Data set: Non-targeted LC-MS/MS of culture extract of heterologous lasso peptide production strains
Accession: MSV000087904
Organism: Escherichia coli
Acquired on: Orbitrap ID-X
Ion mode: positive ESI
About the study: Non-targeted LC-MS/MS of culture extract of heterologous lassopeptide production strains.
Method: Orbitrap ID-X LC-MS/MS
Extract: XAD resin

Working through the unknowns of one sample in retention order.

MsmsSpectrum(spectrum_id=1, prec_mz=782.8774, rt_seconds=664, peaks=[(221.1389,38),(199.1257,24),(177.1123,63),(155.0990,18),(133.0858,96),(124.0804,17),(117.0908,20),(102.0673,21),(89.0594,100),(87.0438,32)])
Low-mass fragments fit 89.0594 C4H9O2+, 87.0438 C4H7O2+. No confident formula. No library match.

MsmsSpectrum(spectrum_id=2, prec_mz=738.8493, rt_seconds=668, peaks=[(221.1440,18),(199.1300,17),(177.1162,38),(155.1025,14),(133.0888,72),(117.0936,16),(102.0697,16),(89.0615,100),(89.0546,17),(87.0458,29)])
No confident formula. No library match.

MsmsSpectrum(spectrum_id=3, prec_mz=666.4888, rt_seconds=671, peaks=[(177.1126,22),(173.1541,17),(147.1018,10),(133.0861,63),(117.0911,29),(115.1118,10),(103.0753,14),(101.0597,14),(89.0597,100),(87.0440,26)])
Low-mass fragments fit 173.1541 C10H21O2+, 147.1018 C7H15O3+, 117.0911 C6H13O2+, 115.1118 C7H15O+, 103.0753 C5H11O2+, 101.0597 C5H9O2+, 89.0597 C4H9O2+, 87.0440 C4H7O2+. No confident formula. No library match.
